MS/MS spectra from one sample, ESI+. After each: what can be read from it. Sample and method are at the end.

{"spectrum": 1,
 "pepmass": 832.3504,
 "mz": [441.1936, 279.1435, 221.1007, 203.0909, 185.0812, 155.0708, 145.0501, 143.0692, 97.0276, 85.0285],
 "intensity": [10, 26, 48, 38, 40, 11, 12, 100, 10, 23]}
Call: Small ions: 145.0501 C7H5N4+, 143.0692 C7H11O3+, 97.0276 C5H5O2+, 85.0285 C4H5O2+. RT = 2.3 min

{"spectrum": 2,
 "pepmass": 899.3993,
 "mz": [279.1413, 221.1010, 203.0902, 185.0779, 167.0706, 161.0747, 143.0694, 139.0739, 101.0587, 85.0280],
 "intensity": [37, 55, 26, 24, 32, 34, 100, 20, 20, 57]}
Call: Small ions: 143.0694 C7H11O3+, 101.0587 C5H9O2+, 85.0280 C4H5O2+. RT = 2.3 min

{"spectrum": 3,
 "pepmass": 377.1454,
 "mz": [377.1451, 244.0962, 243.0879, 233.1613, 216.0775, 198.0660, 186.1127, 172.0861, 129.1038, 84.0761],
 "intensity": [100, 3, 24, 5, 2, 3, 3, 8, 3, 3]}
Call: [M+H]+ of C17H20N4O6; best candidate, uncertain: Riboflavin, Cc1cc2nc3c(=O)[nH]c(=O)nc-3n(CC(O)C(O)C(O)CO)c2cc1C. RT = 2.4 min.
Ranked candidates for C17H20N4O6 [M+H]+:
- Riboflavin, Cc1cc2nc3c(=O)[nH]c(=O)nc-3n(CC(O)C(O)C(O)CO)c2cc1C, p=58%
- Cc1ccc2c(nc3c(=O)[nH]c(=O)nc-3n2CC(O)C(O)C(O)CO)c1C, p=6%
- other, p=36%
Peak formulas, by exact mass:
- 172.0861 C10H10N3+
- 198.0660 C11H8N3O+ loss of C6H13NO5
- 216.0775 C13H12O3+•
- 243.0879 C14H13NO3+•
- 244.0962 C14H14NO3+ loss of C3H7N3O3
- 377.1451 C17H21N4O6+ precursor

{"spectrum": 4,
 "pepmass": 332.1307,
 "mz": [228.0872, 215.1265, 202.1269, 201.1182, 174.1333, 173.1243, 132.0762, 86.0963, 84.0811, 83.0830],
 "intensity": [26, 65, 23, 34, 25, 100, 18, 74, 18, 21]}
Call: Small ions: 86.0963 C5H12N+. Often a marker: 86.0963 (leucine or isoleucine immonium); isomers are possible. RT = 2.5 min

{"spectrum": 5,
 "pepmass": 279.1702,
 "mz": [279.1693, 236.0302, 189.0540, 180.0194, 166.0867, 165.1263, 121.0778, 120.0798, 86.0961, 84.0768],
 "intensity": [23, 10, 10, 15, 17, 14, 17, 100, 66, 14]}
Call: Likely formula C15H22N2O3 ([M+H]+, ion C15H23N2O3+). RT = 2.5 min.
Peak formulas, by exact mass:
- 86.0961 C5H12N+ loss of C10H11NO3
- 120.0798 C8H10N+ loss of C7H13NO3
- 165.1263 C11H17O+ loss of C4H6N2O2
- 279.1693 C15H23N2O3+ precursor

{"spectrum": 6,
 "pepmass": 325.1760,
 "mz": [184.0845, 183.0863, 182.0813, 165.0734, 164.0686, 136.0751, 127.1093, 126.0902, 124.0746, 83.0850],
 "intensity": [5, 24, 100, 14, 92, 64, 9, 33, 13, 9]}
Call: Ion formula probably C16H25N2O5+. This scan alone may not settle the call. RT = 2.5 min

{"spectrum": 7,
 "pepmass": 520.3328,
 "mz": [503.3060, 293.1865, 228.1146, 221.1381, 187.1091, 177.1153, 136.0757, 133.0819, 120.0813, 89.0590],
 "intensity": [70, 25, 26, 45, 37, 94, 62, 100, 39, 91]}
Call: Ion formula C22H50NO12+; adduct and structure open. This scan alone may not settle the call. RT = 2.5 min

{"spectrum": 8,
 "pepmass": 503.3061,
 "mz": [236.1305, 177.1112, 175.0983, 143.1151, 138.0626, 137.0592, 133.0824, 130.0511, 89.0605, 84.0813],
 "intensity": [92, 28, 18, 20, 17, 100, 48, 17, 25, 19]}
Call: Small ions: 137.0592 C8H9O2+. RT = 2.5 min

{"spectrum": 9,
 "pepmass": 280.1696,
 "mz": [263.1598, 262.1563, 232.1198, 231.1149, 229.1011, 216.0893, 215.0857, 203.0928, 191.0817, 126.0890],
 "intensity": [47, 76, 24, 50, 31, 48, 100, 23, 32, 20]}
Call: Ion formula probably C19H22NO+. Some main peaks are unassigned, so the spectrum may be mixed. RT = 2.7 min

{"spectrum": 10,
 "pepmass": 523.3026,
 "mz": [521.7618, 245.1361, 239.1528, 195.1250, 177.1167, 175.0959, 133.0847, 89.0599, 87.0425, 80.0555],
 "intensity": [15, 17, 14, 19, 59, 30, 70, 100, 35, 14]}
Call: Ion formula probably C30H44NaO6+. This scan alone may not settle the call. RT = 2.7 min

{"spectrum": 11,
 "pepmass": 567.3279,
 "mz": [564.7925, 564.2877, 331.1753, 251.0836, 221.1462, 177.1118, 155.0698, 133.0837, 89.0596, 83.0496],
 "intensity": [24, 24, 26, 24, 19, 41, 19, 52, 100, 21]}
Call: Small ions: 155.0698 C8H11O3+, 89.0596 C4H9O2+. Often a marker: 89.0596 (polyethylene glycol unit); isomers are possible. RT = 2.7 min

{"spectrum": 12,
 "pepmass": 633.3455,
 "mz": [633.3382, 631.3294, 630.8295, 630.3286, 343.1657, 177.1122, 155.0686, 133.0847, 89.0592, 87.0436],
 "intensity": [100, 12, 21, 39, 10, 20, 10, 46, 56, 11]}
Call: Small ions: 89.0592 C4H9O2+, 87.0436 C4H7O2+. Often a marker: 89.0592 (polyethylene glycol unit); isomers are possible. RT = 2.7 min

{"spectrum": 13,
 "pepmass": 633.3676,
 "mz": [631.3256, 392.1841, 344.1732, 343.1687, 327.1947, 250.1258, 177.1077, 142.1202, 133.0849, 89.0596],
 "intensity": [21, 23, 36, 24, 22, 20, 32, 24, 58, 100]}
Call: Small ions: 133.0849 C6H13O3+, 89.0596 C4H9O2+. Often a marker: 133.0849 (polyethylene glycol unit), 89.0596 (polyethylene glycol unit); isomers are possible. RT = 2.8 min

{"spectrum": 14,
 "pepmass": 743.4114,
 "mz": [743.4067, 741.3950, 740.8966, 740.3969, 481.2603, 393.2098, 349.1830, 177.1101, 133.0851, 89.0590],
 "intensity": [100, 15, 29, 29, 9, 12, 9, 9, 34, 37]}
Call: Small ions: 133.0851 C6H13O3+, 89.0590 C4H9O2+. Often a marker: 133.0851 (polyethylene glycol unit), 89.0590 (polyethylene glycol unit); isomers are possible. RT = 2.8 min

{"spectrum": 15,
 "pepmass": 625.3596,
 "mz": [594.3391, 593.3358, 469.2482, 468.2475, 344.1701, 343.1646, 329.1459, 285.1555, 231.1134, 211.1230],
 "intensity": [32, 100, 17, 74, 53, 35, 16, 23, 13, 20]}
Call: Ion formula C34H49N4O7+; adduct and structure open. This scan alone may not settle the call. RT = 2.8 min

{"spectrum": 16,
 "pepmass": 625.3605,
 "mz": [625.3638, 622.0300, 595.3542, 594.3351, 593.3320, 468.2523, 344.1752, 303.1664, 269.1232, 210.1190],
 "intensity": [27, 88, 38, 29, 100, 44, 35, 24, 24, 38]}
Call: Likely formula C34H48N4O7 ([M+H]+, ion C34H49N4O7+). This scan alone may not settle the call. RT = 2.9 min.
Peak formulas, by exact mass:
- 269.1232 C11H17N4O4+
- 468.2523 C31H34NO3+ loss of C3H15N3O4
- 593.3320 C33H45N4O6+ loss of CH4O
- 625.3638 C34H49N4O7+ precursor

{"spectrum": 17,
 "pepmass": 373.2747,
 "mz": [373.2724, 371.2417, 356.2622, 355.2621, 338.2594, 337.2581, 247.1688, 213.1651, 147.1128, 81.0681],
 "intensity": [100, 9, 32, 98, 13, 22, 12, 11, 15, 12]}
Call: Precursor loses H2O to 355.2621. RT = 2.9 min

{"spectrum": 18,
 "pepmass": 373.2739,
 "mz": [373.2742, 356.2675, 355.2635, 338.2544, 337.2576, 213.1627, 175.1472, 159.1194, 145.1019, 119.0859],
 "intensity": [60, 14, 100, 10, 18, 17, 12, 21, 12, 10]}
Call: Precursor loses H2O to 355.2635. RT = 2.9 min

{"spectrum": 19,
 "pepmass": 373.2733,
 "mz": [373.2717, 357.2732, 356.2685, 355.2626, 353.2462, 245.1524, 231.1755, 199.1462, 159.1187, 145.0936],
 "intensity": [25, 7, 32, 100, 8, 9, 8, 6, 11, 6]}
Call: Ion formula C24H37O3+; adduct and structure open. RT = 3.0 min

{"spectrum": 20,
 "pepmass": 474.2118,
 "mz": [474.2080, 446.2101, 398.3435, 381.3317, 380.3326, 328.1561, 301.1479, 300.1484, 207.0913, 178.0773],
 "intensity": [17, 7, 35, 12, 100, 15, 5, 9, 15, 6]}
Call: Ion formula probably C24H29N5NaO4+. This scan alone may not settle the call. Some main peaks are unassigned, so the spectrum may be mixed. RT = 3.0 min

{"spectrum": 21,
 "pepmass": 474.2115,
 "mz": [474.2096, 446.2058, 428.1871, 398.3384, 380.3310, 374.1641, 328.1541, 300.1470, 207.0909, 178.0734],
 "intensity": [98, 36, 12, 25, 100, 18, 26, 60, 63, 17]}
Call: Ion formula probably C24H29N5NaO4+. RT = 3.0 min

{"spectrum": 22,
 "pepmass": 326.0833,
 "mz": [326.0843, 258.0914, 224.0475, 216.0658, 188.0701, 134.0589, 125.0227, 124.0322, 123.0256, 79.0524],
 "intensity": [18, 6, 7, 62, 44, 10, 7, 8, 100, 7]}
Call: Ion formula probably C18H16NO3S+. RT = 3.0 min.
Peak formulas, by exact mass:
- 123.0256 C7H7S+
- 125.0227 C6H5O3+
- 134.0589 C8H8NO+ loss of C10H8O2S
- 188.0701 C11H10NO2+ loss of C7H6OS
- 326.0843 C18H16NO3S+ precursor

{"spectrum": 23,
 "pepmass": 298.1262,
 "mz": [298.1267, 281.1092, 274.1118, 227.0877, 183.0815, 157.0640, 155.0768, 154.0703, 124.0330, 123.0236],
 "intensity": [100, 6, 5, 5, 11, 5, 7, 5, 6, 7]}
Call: No confident match or formula. RT = 3.1 min

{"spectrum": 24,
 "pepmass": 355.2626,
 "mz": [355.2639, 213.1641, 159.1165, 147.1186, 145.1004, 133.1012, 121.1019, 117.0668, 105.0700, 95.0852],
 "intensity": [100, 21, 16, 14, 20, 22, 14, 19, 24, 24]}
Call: Small ions: 159.1165 C12H15+, 145.1004 C11H13+, 95.0852 C7H11+. RT = 3.1 min

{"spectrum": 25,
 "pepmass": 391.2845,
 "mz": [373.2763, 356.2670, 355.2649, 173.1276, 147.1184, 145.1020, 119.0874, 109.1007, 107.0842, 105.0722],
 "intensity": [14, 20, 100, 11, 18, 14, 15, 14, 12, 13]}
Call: Ion formula probably C24H39O4+. RT = 3.1 min

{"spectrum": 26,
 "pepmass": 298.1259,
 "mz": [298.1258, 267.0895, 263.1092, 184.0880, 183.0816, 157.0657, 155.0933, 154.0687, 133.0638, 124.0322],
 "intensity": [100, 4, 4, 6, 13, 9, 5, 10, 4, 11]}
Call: Ion formula C18H20NOS+; adduct and structure open. This scan alone may not settle the call. RT = 3.1 min

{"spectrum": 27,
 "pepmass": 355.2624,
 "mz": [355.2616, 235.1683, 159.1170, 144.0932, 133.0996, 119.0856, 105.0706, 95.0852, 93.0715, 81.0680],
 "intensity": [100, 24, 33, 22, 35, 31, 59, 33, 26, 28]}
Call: Ion formula probably C24H35O2+. RT = 3.1 min

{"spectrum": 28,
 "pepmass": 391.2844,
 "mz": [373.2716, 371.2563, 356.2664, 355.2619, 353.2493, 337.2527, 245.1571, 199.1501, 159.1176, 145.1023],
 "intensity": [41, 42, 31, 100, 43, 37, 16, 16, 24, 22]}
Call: Ion formula C24H39O4+; adduct and structure open. This scan alone may not settle the call. RT = 3.1 min

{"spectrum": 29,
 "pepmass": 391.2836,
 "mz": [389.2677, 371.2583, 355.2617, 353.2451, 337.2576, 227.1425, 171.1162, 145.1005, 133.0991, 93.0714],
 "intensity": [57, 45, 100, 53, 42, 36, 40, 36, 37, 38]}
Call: Ion formula C24H39O4+; adduct and structure open. RT = 3.1 min

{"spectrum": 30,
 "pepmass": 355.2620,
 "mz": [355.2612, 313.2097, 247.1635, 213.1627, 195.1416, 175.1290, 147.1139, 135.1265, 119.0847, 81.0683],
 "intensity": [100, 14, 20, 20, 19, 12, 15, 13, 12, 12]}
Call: Ion formula C24H35O2+; adduct and structure open. This scan alone may not settle the call. RT = 3.1 min

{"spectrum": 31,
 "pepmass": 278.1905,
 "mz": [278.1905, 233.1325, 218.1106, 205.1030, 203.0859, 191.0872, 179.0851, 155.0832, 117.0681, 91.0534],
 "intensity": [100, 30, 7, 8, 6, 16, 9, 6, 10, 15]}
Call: Ion formula probably C20H24N+. This scan alone may not settle the call. RT = 3.1 min

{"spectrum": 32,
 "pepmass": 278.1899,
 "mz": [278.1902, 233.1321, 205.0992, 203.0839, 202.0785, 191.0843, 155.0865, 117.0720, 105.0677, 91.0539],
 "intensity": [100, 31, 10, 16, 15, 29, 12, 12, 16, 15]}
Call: Ion formula C20H24N+; adduct and structure open. RT = 3.1 min

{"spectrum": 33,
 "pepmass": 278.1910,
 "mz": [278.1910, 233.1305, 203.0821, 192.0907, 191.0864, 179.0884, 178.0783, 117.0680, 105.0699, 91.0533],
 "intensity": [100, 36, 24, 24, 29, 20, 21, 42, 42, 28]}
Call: Small ions: 105.0699 C8H9+. RT = 3.2 min

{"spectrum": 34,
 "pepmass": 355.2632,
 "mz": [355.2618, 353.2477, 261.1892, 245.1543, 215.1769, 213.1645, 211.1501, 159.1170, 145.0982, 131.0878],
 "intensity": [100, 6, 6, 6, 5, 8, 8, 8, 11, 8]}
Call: Ion formula probably C24H35O2+. RT = 3.2 min

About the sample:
Source: Homo sapiens
Mass spectrometer: maXis
Method: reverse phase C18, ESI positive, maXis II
Material: feces
Clinical group: liver cirrhosis
Extract: methanol-water (1:1)
Title: twin study
Tags: fecal, NAFLD, twins
Repository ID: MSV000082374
